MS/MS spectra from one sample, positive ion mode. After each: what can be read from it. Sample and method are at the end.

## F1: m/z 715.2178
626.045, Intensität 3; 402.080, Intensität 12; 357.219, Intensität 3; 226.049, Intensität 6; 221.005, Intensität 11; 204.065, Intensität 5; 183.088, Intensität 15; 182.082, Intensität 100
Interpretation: Tentative composition C30H39N2O18+. This ion alone may not settle the call. Confidence 0.69. RT = 0.7 min.
Peak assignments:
182.082 C9H12NO3+
204.065 C11H10NO3+
221.005 C5H5N2O8+
226.049 C13H8NO3+

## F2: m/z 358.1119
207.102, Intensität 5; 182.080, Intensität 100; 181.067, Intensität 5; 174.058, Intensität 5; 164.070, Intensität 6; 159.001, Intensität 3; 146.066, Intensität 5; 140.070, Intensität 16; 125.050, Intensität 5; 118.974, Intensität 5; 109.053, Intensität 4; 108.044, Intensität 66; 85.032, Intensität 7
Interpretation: [M+H]+ of C15H19NO9; a weak lead is COc1cc(NC(C)=O)ccc1OC1OC(C(=O)O)C(O)C(O)C1O or something close to it. Confidence 0.66. RT = 0.7 min.
Peak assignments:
108.044 C6H6NO+
140.070 C7H10NO2+
164.070 C9H10NO2+
182.080 C9H12NO3+
207.102 C12H15O3+
Possible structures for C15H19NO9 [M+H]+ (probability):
COc1cc(NC(C)=O)ccc1OC1OC(C(=O)O)C(O)C(O)C1O (0.66)
COc1ccc(NC(C)=O)cc1OC1OC(C(=O)O)C(O)C(O)C1O (in silico) (0.03)
something else (0.31)

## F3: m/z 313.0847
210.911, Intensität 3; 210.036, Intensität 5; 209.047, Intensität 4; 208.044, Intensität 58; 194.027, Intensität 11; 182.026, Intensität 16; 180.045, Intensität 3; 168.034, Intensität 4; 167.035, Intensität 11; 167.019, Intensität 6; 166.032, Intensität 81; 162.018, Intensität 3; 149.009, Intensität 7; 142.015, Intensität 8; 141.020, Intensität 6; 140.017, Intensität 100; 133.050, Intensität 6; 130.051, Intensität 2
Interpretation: [M+H]+ of C13H16N2O5S, probably Acetaminophen mercapturate, CC(=O)Nc1ccc(O)c(SCC(NC(C)=O)C(=O)O)c1. Likely class: Carboxylic acids and derivatives. Confidence 0.79. RT = 1.5 min.
Peak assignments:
133.050 C5H9O4+
140.017 C6H6NOS+
142.015 C5H4NO4+
166.032 C8H8NOS+
194.027 C9H8NO2S+
208.044 C10H10NO2S+
Possible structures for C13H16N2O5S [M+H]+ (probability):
Acetaminophen mercapturate, CC(=O)Nc1ccc(O)c(SCC(NC(C)=O)C(=O)O)c1 (0.79)
something else (0.21)

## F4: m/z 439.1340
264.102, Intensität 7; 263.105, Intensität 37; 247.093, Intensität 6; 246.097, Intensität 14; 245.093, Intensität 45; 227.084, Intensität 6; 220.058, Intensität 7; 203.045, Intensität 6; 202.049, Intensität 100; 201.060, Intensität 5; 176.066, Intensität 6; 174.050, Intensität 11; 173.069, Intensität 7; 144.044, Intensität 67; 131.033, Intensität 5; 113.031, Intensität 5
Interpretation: Losses from the precursor: C6H8O6 to 263.105. Candidate ion formulas, none certain: C21H24N2NaO5S+, score 0.14. RT = 2.3 min

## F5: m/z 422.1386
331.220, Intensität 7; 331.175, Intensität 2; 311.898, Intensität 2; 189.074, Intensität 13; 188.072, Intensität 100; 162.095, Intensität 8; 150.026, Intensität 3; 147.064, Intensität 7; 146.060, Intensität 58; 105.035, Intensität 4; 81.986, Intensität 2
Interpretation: Candidate ion formulas, none certain: C19H24N3O6S+, score 0.37. RT = 3.0 min

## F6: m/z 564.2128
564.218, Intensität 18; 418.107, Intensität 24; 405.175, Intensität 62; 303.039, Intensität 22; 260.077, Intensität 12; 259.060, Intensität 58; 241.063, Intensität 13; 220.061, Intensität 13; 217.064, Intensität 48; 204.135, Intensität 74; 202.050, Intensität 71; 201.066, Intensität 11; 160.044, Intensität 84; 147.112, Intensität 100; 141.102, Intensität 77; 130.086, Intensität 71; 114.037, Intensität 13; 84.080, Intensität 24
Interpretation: Fragments with one fitting formula: 147.112 C6H15N2O2+, 84.080 C5H10N+. RT = 3.2 min

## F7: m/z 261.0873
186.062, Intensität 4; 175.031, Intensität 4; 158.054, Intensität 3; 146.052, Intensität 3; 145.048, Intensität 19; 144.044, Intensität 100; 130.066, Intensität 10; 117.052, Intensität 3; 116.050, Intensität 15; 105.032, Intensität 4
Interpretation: Fragments with one fitting formula: 130.066 C9H8N+, 116.050 C8H6N+. RT = 3.3 min

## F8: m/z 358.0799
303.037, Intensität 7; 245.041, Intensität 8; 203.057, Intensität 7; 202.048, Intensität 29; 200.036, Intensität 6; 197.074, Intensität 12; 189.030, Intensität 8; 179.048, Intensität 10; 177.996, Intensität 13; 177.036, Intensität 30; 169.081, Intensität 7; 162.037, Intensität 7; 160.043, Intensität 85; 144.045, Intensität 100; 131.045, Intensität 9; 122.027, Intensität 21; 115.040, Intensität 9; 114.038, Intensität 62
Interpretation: Not annotated. RT = 3.4 min

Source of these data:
Sample origin: Homo sapiens
Instrument: maXis
Material: plasma
Study: S aureus infection biomarkers
